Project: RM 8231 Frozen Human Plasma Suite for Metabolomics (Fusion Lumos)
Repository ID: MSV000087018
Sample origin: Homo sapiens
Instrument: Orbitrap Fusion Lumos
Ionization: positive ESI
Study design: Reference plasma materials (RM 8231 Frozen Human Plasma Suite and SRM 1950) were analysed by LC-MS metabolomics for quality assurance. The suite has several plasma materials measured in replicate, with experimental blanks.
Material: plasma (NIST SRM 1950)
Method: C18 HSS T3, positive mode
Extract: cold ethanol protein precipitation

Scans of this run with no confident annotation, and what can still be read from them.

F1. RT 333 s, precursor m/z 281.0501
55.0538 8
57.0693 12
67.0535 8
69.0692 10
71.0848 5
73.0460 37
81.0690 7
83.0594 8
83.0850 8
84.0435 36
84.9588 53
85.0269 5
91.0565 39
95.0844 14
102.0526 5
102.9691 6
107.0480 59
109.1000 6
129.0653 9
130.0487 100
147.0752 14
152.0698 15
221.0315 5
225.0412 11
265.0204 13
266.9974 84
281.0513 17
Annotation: Likely siloxane background ion. This scan alone may not settle the call.

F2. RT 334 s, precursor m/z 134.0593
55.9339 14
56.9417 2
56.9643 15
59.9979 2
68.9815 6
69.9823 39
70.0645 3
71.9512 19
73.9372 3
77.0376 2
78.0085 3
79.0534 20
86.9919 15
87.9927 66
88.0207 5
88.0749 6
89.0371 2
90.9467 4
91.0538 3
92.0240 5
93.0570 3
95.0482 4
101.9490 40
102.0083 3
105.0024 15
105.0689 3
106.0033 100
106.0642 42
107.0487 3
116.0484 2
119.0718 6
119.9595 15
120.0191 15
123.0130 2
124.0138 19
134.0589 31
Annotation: Ion formula C8H8NO+; adduct and structure open. This ion alone may not settle the call. Much of the strong signal is not assigned to this ion.

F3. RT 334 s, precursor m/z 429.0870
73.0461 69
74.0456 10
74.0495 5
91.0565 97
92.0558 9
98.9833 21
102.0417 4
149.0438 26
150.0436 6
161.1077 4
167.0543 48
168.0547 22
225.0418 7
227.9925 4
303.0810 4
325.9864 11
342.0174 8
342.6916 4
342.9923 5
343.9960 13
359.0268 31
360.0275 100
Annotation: Likely siloxane background ion. This scan alone may not settle the call.

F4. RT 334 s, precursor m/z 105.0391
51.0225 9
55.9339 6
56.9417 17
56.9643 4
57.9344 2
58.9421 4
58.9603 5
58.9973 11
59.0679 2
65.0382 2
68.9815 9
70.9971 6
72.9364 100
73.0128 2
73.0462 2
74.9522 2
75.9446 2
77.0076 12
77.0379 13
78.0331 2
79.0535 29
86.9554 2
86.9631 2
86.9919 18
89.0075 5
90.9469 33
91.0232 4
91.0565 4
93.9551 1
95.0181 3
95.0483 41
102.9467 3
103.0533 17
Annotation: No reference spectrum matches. Formula: undetermined. Precursor loses C2H4 to 77.0076, C2H6O to 58.9973.

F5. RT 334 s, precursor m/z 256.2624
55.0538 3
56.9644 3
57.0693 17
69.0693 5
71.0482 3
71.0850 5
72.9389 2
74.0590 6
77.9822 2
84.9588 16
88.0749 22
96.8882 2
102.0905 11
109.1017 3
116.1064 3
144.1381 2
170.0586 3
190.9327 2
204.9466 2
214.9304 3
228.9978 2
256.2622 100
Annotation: Likely Palmitamide, CCCCCCCCCCCCCCCC(N)=O or a close isomer (C16H33NO, [M+H]+).
Fragment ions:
256.2622 = C16H34NO+ precursor
144.1381 = C8H18NO+
116.1064 = C6H14NO+
102.0905 = C5H12NO+
88.0749 = C4H10NO+
74.0590 = C3H8NO+
71.0850 = C5H11+
71.0482 = C4H7O+
69.0693 = C5H9+
57.0693 = C4H9+
55.0538 = C4H7+
Chance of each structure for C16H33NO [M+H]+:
Palmitamide, CCCCCCCCCCCCCCCC(N)=O 0.44
none of these 0.56

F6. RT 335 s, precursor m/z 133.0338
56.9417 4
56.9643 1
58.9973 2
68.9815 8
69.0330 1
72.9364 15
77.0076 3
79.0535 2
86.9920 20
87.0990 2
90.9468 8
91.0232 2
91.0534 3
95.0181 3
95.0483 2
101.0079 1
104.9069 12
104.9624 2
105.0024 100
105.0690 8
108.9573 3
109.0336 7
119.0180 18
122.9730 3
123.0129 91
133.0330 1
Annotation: Likely magnesium adduct ion: MgC3H9O4+.

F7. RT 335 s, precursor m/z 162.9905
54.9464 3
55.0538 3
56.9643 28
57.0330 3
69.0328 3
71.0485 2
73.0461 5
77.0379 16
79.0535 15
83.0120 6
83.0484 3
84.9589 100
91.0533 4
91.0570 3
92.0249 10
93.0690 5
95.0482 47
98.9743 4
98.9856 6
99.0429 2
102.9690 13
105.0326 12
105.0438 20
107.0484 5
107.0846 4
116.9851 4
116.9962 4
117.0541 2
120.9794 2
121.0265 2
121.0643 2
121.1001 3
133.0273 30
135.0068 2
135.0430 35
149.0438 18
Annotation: Likely calcium adduct ion: CaC3H7O5+.

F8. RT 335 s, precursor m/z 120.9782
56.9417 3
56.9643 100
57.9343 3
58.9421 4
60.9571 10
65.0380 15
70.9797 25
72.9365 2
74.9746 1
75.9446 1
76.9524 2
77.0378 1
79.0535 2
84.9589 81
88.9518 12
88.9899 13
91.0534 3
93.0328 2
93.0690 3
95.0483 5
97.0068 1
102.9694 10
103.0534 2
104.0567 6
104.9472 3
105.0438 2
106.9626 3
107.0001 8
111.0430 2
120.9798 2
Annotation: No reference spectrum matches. Formula: undetermined. Precursor loses CH4O to 88.9518, C2H4O2 to 60.9571.
